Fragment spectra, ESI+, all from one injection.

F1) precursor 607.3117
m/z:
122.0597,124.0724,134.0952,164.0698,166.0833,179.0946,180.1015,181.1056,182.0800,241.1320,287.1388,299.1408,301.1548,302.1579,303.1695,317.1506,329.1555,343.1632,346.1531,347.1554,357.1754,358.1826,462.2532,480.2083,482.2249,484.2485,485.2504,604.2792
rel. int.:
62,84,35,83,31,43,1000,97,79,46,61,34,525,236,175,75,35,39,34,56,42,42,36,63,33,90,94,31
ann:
C7H8NO+,-,-,C9H10NO2+,-,-,C10H14NO2+,-,C9H12NO3+,C15H17N2O+,C16H19N2O3+,-,C17H21N2O3+,-,C17H23N2O3+,-,-,-,-,C13H23N4O7+,C15H25N4O6+,-,-,C26H30N3O6+,-,C31H34NO4+,-,-
Annotation: Ion C33H43N4O7+, likely [M+H]+ of C33H42N4O7; structure open. Class: Tetrapyrroles and derivatives. Estimated probability 0.71. Retention time: 354 s.

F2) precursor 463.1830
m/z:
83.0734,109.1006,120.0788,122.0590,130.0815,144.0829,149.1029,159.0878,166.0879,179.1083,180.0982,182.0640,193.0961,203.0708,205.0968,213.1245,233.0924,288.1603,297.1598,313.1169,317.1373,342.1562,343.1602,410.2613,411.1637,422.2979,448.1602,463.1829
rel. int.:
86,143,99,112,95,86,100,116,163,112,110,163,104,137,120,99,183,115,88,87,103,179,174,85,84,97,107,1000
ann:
-,C8H13+,C6H11NNa+,C7H8NO+,-,-,-,C8H12N2Na+,-,-,C8H15NNaO2+,-,C10H13N2O2+,C12H11O3+,-,C13H18NaO+,-,C17H22NO3+,-,-,C18H21O5+,-,C17H24N2NaO4+,-,-,-,C23H25N2NaO6+•,precursor
Annotation: Tentatively Diferuloyl putrescine, COc1cc(C=CC(=O)NCCCCNC(=O)C=Cc2ccc(O)c(OC)c2)ccc1O or a related isomer (C24H28N2O6, [M+Na]+). Another ion of the same compound would help confirm this. Estimated probability 0.67. Retention time: 316 s.

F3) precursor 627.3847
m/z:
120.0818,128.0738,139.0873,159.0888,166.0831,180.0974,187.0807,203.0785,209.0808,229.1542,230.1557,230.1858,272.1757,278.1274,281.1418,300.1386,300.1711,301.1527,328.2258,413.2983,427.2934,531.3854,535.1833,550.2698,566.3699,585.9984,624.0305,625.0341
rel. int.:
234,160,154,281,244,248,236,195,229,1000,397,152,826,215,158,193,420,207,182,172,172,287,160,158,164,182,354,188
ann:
-,-,C7H11N2O+,-,-,C5H14N3O4+,-,-,-,C11H21N2O3+,-,C11H24N3O2+,C16H22N3O+,C17H16N3O+,C18H19NO2+•,C21H18NO+,-,C17H21N2O3+,C21H30NO2+,-,C26H39N2O3+,C30H51N4O4+,-,-,C32H48N5O4+,-,-,-
Annotation: Ion C33H51N6O6+, likely [M+H]+ of C33H50N6O6; structure open. Class: Polypeptides. A better scan would help confirm this. Estimated probability 0.88. Retention time: 335 s.

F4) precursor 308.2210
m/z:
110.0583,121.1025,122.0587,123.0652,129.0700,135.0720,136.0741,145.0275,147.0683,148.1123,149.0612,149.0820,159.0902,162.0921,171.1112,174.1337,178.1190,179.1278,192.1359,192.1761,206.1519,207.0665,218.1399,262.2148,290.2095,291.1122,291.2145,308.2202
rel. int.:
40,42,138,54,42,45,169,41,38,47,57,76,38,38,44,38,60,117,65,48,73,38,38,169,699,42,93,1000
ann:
-,-,C7H8NO+,-,C10H9+,-,-,C9H5O2+,-,C10H14N+,-,C9H11NO+•,-,-,-,-,-,-,-,-,C13H20NO+,-,-,C17H28NO+,C18H28NO2+,-,-,precursor
Annotation: Ion formula probably C18H30NO3+. Estimated probability 0.86. Retention time: 328 s.
Ranked candidates for C18H29NO3 [M+H]+: 1-hydroxy-12-(5-hydroxy-6-methylpyridin-2-yl)dodecan-6-one, Cc1nc(CCCCCCC(=O)CCCCCO)ccc1O: 0.09; O=C(O)CC1(CN2CC3(CCCCC3)CC2=O)CCCCC1: 0.05; CC(=O)CCCCCCCCCCc1c(O)ccc(C)[n+]1[O-]: 0.04; other: 0.82

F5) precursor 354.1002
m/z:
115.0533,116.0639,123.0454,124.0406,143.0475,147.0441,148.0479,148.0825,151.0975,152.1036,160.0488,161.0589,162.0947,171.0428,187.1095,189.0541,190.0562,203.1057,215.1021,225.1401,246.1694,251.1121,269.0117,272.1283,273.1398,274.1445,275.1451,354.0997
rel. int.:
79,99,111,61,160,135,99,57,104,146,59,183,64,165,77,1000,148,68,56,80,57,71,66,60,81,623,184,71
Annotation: Mass differences fit SO3 to 274.1445. By mass alone: 115.0533 C9H7+. Retention time: 319 s.

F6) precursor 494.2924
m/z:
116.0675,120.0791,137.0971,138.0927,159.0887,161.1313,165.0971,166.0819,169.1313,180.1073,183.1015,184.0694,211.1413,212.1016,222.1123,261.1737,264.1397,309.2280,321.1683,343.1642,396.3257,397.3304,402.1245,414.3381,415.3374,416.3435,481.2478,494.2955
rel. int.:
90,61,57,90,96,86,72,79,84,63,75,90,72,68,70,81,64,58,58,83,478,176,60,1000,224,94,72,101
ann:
-,-,-,-,-,C12H17+,-,-,-,-,C10H15O3+,-,-,-,C12H16NO3+,-,C15H22NOS+,-,C18H25O5+,-,C27H42NO+,-,-,C27H44NO2+,-,-,-,precursor
Annotation: Ion formula probably C27H44NO5S+. Estimated probability 0.57. Retention time: 333 s.

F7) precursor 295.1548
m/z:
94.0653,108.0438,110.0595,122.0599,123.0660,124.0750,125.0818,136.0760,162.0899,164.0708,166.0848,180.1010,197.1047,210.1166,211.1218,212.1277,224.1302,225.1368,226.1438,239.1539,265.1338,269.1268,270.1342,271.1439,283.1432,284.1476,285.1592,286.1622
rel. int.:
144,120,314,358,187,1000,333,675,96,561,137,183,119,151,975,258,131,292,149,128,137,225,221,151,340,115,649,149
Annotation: By mass alone: 136.0760 C8H10NO+, 94.0653 C6H8N+. Possible markers: 136.0760 (tyrosine immonium). Ranked ion formulas (unconfirmed): C17H19N4O+ (score 0.38, explains 55%). Retention time: 325 s.

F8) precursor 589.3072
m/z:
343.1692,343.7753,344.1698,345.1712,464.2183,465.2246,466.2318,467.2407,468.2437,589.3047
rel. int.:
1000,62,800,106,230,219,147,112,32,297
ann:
C24H23O2+,-,-,-,-,C28H33O6+,C26H32N3O5+,-,-,precursor
Annotation: Tentatively C=CC1=C(C)C(CC2=NC(=Cc3[nH]c(CC4NC(=O)C(C)=C4CC)c(C)c3CCC(=O)O)C(CCC(=O)O)=C2C)NC1=O (C33H40N4O6, [M+H]+). Class: Tetrapyrroles and derivatives. Estimated probability 0.58. Retention time: 325 s.
Ranked candidates for C33H40N4O6 [M+H]+: C=CC1=C(C)C(CC2=NC(=Cc3[nH]c(CC4NC(=O)C(C)=C4CC)c(C)c3CCC(=O)O)C(CCC(=O)O)=C2C)NC1=O: 0.58; other: 0.42

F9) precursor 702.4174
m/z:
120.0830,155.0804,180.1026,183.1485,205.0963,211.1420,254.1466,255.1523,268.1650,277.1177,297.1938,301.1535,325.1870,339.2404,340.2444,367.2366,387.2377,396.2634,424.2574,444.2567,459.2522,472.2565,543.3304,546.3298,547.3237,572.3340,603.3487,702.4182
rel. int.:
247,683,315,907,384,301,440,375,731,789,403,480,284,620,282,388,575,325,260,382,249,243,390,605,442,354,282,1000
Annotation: Not annotated. Retention time: 336 s.

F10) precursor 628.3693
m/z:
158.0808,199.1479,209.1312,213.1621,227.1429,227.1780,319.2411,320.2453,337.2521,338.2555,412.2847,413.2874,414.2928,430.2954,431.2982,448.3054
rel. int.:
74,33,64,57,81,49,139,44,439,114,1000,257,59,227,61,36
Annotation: Ion C32H54NO11+, likely [M+H]+ of C32H53NO11; structure open. Retention time: 355 s.

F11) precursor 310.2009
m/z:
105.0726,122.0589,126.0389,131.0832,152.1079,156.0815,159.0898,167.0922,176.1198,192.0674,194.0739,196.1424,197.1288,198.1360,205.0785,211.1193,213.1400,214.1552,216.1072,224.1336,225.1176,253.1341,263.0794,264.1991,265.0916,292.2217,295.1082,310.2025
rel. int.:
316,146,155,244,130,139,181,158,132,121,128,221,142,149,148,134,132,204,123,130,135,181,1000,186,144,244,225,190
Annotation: Ion formula probably C17H28NO4+. Some main peaks are unassigned, so the spectrum may be mixed. Retention time: 312 s.

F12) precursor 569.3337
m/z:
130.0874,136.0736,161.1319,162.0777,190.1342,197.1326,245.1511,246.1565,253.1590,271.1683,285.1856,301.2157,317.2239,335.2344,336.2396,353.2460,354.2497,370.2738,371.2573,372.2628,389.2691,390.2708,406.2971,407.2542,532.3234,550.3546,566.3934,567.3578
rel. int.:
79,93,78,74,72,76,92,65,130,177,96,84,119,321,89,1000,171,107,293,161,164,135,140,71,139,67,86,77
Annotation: Ion C30H49O10+, likely [M+H]+ of C30H48O10; structure open. Some main peaks are unassigned, so the spectrum may be mixed. Retention time: 351 s.

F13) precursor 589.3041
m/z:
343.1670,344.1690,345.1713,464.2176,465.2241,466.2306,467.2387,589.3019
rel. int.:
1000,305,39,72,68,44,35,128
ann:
C24H23O2+,-,-,-,C28H33O6+,C26H32N3O5+,-,precursor
Annotation: Tentatively C=CC1=C(C)C(CC2=NC(=Cc3[nH]c(CC4NC(=O)C(C)=C4CC)c(C)c3CCC(=O)O)C(CCC(=O)O)=C2C)NC1=O (C33H40N4O6, [M+H]+). Estimated probability 0.59. Retention time: 328 s.
Ranked candidates for C33H40N4O6 [M+H]+: C=CC1=C(C)C(CC2=NC(=Cc3[nH]c(CC4NC(=O)C(C)=C4CC)c(C)c3CCC(=O)O)C(CCC(=O)O)=C2C)NC1=O: 0.59; other: 0.41

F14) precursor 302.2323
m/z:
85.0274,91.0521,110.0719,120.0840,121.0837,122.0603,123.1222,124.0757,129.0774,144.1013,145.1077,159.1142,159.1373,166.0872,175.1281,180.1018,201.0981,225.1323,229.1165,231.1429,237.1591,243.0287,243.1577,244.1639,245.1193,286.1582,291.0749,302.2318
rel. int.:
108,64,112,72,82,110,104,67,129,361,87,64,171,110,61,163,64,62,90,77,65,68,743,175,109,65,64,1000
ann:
C4H5O2+,-,-,-,-,C7H8NO+,-,C7H10NO+,-,C7H14NO2+,-,-,C9H19O2+,-,-,-,-,-,-,-,-,-,C13H23O4+,-,-,-,-,precursor
Annotation: A weak lead: CAR 9:0, C16H31NO4, [M+H]+. Estimated probability 0.67. Retention time: 336 s.

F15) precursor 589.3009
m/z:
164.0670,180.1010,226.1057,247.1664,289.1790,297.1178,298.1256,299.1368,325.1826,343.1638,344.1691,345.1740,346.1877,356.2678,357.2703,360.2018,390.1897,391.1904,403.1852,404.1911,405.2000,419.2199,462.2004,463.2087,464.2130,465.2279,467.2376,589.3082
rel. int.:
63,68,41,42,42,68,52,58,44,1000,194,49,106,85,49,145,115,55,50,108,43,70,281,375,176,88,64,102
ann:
C4H10N3O4+,C10H14NO2+,C11H16NO4+,-,C18H25O3+,C12H17N4O5+,-,C17H19N2O3+,-,C19H23N2O4+,-,-,C19H26N2O4+•,C22H34N3O+,-,-,C21H28NO6+,-,C21H27N2O6+,C21H28N2O6+•,C21H29N2O6+,C27H31O4+,C26H28N3O5+,C28H31O6+,-,C28H33O6+,-,-
Annotation: Tentatively C=CC1=C(C)C(CC2=NC(=Cc3[nH]c(CC4NC(=O)C(C)=C4CC)c(C)c3CCC(=O)O)C(CCC(=O)O)=C2C)NC1=O or a related isomer (C33H40N4O6, [M+H]+). Class: Tetrapyrroles and derivatives. Estimated probability 0.50. Retention time: 343 s.
Ranked candidates for C33H40N4O6 [M+H]+: C=CC1=C(C)C(CC2=NC(=Cc3[nH]c(CC4NC(=O)C(C)=C4CC)c(C)c3CCC(=O)O)C(CCC(=O)O)=C2C)NC1=O: 0.40; C=CC1=C(C)C(=O)NC1CC1=NC(=Cc2[nH]c(CC3NC(=O)C(CC)=C3C)c(C)c2CCC(=O)O)C(CCC(=O)O)=C1C: 0.06; other: 0.54

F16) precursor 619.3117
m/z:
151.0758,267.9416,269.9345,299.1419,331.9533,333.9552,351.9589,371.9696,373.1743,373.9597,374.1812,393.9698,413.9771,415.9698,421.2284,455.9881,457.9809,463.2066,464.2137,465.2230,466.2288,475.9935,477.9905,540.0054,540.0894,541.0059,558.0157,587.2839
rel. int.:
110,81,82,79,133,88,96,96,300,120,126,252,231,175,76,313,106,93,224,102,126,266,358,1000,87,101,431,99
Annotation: Ion C34H43N4O7+, likely [M+H]+ of C34H42N4O7; structure open. Some main peaks are unassigned, so the spectrum may be mixed. Retention time: 340 s.

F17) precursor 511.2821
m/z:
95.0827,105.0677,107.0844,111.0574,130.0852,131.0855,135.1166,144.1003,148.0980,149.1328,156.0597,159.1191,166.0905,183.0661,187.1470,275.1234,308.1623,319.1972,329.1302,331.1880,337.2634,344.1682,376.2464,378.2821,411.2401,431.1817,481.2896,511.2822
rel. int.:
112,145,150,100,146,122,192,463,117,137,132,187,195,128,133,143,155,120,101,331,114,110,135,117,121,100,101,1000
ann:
-,-,C8H11+,-,C6H12NO2+,C10H11+,C10H15+,-,C9H12N2+•,C11H17+,-,C9H19S+,-,C12H9NO+•,C14H19+,C11H19N2O6+,-,-,C15H23NO5S+•,C20H27O4+,C23H33N2+,-,C22H34NO4+,-,-,-,-,precursor
Annotation: Ion C26H43N2O6S+, likely [M+H]+ of C26H42N2O6S; structure open. A better scan would help confirm this. Estimated probability 0.71. Retention time: 344 s.
Ranked candidates for C26H42N2O6S [M+H]+: Leukotriene d4 methyl ester, CCCCCC=CCC=CC=CC=CC(SCC(N)C(=O)NCC(=O)O)C(O)CCCC(=O)OC: 0.25; other: 0.75

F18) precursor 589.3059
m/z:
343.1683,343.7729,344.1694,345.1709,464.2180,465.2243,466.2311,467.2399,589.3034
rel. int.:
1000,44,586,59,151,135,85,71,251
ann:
C24H23O2+,-,C14H24N4O6+•,-,-,C28H33O6+,C26H32N3O5+,-,precursor
Annotation: Tentatively C=CC1=C(C)C(CC2=NC(=Cc3[nH]c(CC4NC(=O)C(C)=C4CC)c(C)c3CCC(=O)O)C(CCC(=O)O)=C2C)NC1=O (C33H40N4O6, [M+H]+). Class: Tetrapyrroles and derivatives. Estimated probability 0.58. Retention time: 326 s.
Ranked candidates for C33H40N4O6 [M+H]+: C=CC1=C(C)C(CC2=NC(=Cc3[nH]c(CC4NC(=O)C(C)=C4CC)c(C)c3CCC(=O)O)C(CCC(=O)O)=C2C)NC1=O: 0.58; other: 0.42

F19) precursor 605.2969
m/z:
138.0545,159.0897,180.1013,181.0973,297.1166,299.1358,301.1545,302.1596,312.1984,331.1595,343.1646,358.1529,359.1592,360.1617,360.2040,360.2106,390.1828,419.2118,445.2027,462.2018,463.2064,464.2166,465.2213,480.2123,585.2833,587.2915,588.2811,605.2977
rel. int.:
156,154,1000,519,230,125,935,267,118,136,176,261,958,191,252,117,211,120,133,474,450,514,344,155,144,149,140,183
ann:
C7H8NO2+,-,C10H14NO2+,C9H13N2O2+,C12H17N4O5+,-,C17H21N2O3+,-,-,C13H23N4O6+,C19H23N2O4+,C22H20N3O2+,C19H23N2O5+,-,C23H26N3O+,C16H30N3O6+,C23H24N3O3+,-,-,-,C26H29N3O5+•,C26H30N3O5+,C26H31N3O5+•,-,-,-,-,precursor
Annotation: Ion formula probably C33H41N4O7+. Class: Tetrapyrroles and derivatives. Estimated probability 0.80. Retention time: 316 s.

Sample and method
The study covers: Homo sapiens, Rattus norvegicus
Acquired on: maXis
Preparation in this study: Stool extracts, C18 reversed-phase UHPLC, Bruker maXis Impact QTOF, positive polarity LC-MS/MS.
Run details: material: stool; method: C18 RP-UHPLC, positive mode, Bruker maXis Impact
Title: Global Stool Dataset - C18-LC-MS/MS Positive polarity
Tags: Stool
Accession: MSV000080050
